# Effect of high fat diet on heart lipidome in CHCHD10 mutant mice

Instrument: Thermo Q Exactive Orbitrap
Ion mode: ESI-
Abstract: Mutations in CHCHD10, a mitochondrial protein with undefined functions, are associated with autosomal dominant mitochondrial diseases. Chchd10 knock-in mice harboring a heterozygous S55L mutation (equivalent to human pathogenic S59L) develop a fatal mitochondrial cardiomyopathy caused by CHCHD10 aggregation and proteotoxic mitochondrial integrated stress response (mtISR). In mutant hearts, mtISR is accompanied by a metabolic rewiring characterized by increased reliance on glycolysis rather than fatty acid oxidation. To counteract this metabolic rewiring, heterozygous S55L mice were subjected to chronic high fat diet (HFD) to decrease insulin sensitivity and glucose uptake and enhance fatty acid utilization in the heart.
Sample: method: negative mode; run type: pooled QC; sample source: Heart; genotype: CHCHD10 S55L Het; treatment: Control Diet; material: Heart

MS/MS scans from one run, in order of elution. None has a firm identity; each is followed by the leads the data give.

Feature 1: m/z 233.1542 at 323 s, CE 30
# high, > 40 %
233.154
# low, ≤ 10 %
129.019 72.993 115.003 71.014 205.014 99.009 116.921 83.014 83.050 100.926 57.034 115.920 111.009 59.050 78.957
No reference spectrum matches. Formula: undetermined.

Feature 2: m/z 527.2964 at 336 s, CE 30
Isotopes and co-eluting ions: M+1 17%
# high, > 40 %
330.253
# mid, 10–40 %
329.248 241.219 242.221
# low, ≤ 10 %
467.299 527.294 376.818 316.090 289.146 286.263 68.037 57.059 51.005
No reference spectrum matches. Ranked ion formulas (unconfirmed): C26H43N2O9- (56% of fragment height).

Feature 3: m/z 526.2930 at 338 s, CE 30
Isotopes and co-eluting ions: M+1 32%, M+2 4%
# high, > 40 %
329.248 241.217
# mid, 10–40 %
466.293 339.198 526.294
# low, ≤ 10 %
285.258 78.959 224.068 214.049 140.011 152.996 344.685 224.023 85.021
Likely formula C25H48NO7P ([M+Na-2H]-, ion C25H46NNaO7P-). This ion alone may not settle the call. (p = 0.80)

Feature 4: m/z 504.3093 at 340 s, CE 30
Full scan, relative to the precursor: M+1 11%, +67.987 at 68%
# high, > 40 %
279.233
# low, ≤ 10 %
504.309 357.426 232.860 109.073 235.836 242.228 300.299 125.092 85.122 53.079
Tentative composition C25H47NO7P-. Likely class: Glycerophospholipids. (p = 0.81).
Chance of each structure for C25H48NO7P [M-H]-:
CCCCCC=CCC=CCCCCCCCC(=O)OC(CO)COP(=O)(O)OCCN(C)C 0.22
not listed 0.78

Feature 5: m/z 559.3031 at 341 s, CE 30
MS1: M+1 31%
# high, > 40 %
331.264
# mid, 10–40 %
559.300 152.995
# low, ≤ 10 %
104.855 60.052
Main product ions: 331.264 C22H35O2-, 152.995 C3H6O5P-. Probably LPG 22:4, C28H49O9P, as [M-H]-. (p = 0.75)

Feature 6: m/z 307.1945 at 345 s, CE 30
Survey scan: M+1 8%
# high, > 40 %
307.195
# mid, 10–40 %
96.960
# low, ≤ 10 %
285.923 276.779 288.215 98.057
Tentative composition C15H31O4S-. (p = 0.59).
Chance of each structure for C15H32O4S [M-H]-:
pentadecyl hydrogen sulfate, CCCCCCCCCCCCCCCOS(=O)(=O)O 0.23
pentadecan-7-yl hydrogen sulfate, CCCCCCCCC(CCCCCC)OS(=O)(=O)O 0.04
pentadecan-8-yl hydrogen sulfate, CCCCCCCC(CCCCCCC)OS(=O)(=O)O 0.04
12-methyltetradecan-6-yl hydrogen sulfate, CCCCCC(CCCCCC(C)CC)OS(=O)(=O)O 0.04
6-methyltetradecyl hydrogen sulfate, CCCCCCCCC(C)CCCCCOS(=O)(=O)O 0.04
not listed 0.61

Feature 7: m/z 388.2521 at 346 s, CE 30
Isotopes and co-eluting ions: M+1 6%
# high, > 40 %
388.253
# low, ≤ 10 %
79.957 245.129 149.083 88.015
A weak lead: FA 18:1 amide of taurine, C20H39NO4S, [M-H]-.

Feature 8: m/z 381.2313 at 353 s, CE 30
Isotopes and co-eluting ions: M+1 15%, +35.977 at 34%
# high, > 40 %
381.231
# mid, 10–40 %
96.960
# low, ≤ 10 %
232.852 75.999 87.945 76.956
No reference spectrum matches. Ranked ion formulas (unconfirmed): C18H37O6S- (59% of fragment height).

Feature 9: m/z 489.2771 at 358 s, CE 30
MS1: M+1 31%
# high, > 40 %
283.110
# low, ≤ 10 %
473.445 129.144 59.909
Tentative composition C28H42O5P-. (p = 0.59)

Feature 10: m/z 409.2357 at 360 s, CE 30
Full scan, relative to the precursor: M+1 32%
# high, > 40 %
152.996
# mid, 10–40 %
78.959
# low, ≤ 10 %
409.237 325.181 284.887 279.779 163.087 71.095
Assigned ions: 152.996 C3H6O5P-, 78.959 O3P-. Probably LPA 16:0, C19H39O7P, as [M-H]-. (p = 0.73)

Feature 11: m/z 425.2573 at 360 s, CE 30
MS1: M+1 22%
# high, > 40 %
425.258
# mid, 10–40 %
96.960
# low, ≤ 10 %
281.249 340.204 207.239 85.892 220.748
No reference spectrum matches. Ranked ion formulas (unconfirmed): C20H41O7S- (51% of fragment height).

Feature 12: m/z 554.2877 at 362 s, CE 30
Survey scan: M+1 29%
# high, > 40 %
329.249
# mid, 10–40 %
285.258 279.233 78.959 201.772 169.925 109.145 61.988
Peaks explained: 329.249 C22H33O2-, 285.258 C21H33-, 279.233 C18H31O2-. Tentative composition C28H45NO8P-. (p = 0.78)

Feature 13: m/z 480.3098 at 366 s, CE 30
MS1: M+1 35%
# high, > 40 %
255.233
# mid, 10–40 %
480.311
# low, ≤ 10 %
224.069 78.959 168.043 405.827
Likely formula C23H48NO7P ([M-H]-, ion C23H47NO7P-). Likely class: Glycerophospholipids. (p = 0.99).
Chance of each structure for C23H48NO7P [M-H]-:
CCCCCCCCCCCCCCCC(=O)OCC(O)COP(=O)(O)OCCN(C)C 0.30
not listed 0.70

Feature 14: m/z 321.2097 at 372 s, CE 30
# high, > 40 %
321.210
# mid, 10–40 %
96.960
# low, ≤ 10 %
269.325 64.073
Tentative composition C16H33O4S-. (p = 0.53).
Chance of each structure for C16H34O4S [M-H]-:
Hexadecyl sulfate, CCCCCCCCCCCCCCCCOS(=O)(=O)O 0.24
2-hexyldecyl hydrogen sulfate, CCCCCCCCC(CCCCCC)COS(=O)(=O)O 0.04
hexadecan-2-yl hydrogen sulfate, CCCCCCCCCCCCCCC(C)OS(=O)(=O)O 0.03
not listed 0.69

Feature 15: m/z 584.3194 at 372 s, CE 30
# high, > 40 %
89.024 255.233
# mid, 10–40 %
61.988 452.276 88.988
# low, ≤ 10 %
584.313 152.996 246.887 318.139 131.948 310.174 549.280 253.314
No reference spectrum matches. Formula: undetermined. Mass differences fit C5H8O4 to 452.276.

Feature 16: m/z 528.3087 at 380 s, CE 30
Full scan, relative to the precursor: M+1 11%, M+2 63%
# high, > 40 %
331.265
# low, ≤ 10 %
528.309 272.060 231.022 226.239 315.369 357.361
Probably LPE 22:4, C27H48NO7P, as [M-H]-. (p = 0.72)

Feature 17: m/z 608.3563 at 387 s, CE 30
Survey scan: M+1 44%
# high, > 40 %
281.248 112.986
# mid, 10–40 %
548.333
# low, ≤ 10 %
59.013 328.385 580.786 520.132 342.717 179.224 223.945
Probably PC 20:1, C28H54NO8P, as [M+HCOO]-. (p = 0.81)

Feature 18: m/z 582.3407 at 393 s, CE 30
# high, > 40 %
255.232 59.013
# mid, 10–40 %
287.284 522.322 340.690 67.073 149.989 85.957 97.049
Probably PC 18:0, C26H52NO8P, as [M+HCOO]-. (p = 0.72)

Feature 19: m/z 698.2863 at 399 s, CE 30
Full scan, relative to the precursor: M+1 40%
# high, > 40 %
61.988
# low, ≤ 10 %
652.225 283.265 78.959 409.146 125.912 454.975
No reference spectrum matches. Ranked ion formulas (unconfirmed): C40H45NO8P- (77% of fragment height).

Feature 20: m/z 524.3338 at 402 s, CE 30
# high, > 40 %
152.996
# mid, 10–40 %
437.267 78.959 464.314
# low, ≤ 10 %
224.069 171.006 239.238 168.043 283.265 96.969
Tentative composition C25H51NO8P-. (p = 0.77) The spectrum may be mixed.

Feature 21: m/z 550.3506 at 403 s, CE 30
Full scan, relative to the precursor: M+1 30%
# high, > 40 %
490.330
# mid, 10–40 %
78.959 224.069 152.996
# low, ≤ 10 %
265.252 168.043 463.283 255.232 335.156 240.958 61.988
A weak lead: LPC O-18:2, C26H52NO6P, [M+HCOO]-. (p = 0.50)

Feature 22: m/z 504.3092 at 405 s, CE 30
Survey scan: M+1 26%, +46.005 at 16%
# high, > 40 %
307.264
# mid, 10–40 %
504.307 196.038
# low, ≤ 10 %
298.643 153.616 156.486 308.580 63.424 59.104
Peaks explained: 307.264 C20H35O2-, 196.038 C5H11NO5P-. Likely formula C25H48NO7P ([M-H]-, ion C25H47NO7P-). (p = 0.74)

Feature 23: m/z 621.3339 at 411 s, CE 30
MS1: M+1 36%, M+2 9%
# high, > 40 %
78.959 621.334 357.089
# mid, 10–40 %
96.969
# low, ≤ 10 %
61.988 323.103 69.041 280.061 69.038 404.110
Assigned ions: 357.089 C11H22N2O7PS-, 78.959 O3P-. Likely formula C29H55N2O8PS ([M-H]-, ion C29H54N2O8PS-). (p = 0.83).
Chance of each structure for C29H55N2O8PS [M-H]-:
CCCCCCCCC=CCCCCCCCC(=O)SCCNC(=O)CCNC(=O)C(O)C(C)(C)COP(=O)(O)O 0.48
CCCCCCCCC=CCCCCCCCC(=O)OC(C(=O)NCCC(=O)NCCS)C(C)(C)COP(=O)(O)O (in silico) 0.04
not listed 0.48

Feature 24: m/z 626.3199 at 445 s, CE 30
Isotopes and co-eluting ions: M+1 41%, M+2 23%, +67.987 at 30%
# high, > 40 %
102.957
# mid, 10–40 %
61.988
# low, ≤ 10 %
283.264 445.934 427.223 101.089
Tentative composition C27H55ClNNaO9P-. This ion alone may not settle the call. (p = 0.62)

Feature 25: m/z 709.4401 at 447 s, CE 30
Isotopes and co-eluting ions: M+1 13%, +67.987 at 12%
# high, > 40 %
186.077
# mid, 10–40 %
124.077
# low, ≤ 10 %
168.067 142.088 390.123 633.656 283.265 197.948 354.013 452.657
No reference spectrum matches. Formula: undetermined.
